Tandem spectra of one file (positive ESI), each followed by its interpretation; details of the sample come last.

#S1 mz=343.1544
343.155	999	precursor
325.145	319
325.108	159
297.149	153	C19H21O3+ loss of CH2O2
283.134	140	C18H19O3+ loss of C2H4O2
95.086	135	C7H11+
297.113	127
279.135	121
237.128	118	C17H17O+ loss of C3H6O4
307.133	115	C20H19O3+ loss of 2 H2O
279.105	113
107.086	111	C8H11+
81.070	105	C6H9+
119.085	104	C9H11+
121.101	103
255.139	95
133.101	92
93.070	90	C7H9+
-> The ion is C20H23O5+. Eluted at 6.9 min.

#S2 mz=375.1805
375.180	999	precursor
357.171	467
311.164	293	C20H23O3+ loss of CH2O2 + H2O
329.175	285	C20H25O4+ loss of CH2O2
339.160	250	C21H23O4+ loss of 2 H2O
357.132	249
357.206	209
315.160	186	C19H23O4+ loss of C2H4O2
145.101	178	C11H13+
95.086	177	C7H11+
269.154	172	C18H21O2+ loss of C3H6O4
119.086	152	C9H11+
123.081	152
135.080	151
173.096	149	C12H13O+
133.101	145
107.085	144	C8H11+
109.065	144	C7H9O+
-> The ion is C21H27O6+. Eluted at 6.9 min.

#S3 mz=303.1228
303.124	999	precursor
257.126	686
261.112	626	C15H17O4+ loss of C2H2O
148.039	592
215.106	554	C14H15O2+ loss of C3H4O3
285.149	546
285.117	536
166.050	500
243.101	390	C15H15O3+ loss of C2H4O2
257.154	372
243.138	333
187.111	321	C13H15O+ loss of C4H4O4
95.085	291	C7H11+
285.185	280
159.117	274	C12H15+ loss of C5H4O5
107.085	266	C8H11+ loss of C9H8O5
81.070	254	C6H9+
119.086	253	C9H11+ loss of C8H8O5
-> Best ion formula, uncertain: C17H19O5+. Possibly formed in the source. Eluted at 7.2 min.

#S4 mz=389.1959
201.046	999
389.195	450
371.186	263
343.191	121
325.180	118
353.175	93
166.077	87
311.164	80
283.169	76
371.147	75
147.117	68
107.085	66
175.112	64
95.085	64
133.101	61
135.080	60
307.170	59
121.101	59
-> Likely formula C22H28O6 ([M+H]+, ion C22H29O6+). Eluted at 7.5 min.

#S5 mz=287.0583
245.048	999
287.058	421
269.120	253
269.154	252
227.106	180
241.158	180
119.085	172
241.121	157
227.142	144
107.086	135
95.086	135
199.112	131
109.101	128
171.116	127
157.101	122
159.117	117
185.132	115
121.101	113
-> The ion is C15H12ClN2O2+. Eluted at 7.6 min.

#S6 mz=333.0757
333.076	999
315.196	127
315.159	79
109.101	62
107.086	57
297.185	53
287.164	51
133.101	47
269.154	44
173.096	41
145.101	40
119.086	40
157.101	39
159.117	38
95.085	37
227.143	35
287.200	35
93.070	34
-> Fragments with one fitting formula: 119.086 C9H11+, 109.101 C8H13+, 107.086 C8H11+, 95.085 C7H11+, 93.070 C7H9+. Eluted at 7.9 min.

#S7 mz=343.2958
240.232	999	C15H30NO+ loss of C4H9NO2
95.086	49	C7H11+
325.144	43
283.132	42
325.180	40
109.101	37
81.070	35
119.086	30
297.149	28
107.085	27
183.174	24
93.070	24
297.185	23
121.101	23
145.101	22
133.101	22
157.101	22
105.070	20
-> The ion is C19H39N2O3+. Class: Carboxylic acids and derivatives. Eluted at 8.6 min.
Ranked candidates: Lauramidopropyl betaine, CCCCCCCCCCCC(=O)NCCC[N+](C)(C)CC(=O)[O-] as [M+H]+ 30%; acetyloxy-[3-(dodecanoylamino)propyl]-dimethylazanium, CCCCCCCCCCCC(=O)NCCC[N+](C)(C)OC(C)=O as [M]+ 5%; something else 65%

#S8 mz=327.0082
98.984	999
174.992	177
95.086	116	C7H11+
81.070	93	C6H9+
309.186	73
109.101	71	C8H13+
268.264	69
309.149	67
121.101	57
107.086	53	C8H11+
93.070	45	C7H9+
123.117	40
133.101	40
105.070	39
135.117	37
291.197	37
119.085	35
123.080	34
-> Best ion formula, uncertain: C9H19Cl3O4P+. This spectrum alone may not be enough to confirm it. Eluted at 9.4 min.

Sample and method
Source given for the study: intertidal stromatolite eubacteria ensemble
MS platform: Q Exactive
Study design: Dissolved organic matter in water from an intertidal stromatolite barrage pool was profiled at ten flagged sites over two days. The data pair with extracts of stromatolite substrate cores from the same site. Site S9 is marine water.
Run details: site: S5; extract: methanol (100%); method: C18 reverse phase, positive ESI, Q Exactive; material: pool water (dissolved organic matter); setting: stromatolite barrage pool
Data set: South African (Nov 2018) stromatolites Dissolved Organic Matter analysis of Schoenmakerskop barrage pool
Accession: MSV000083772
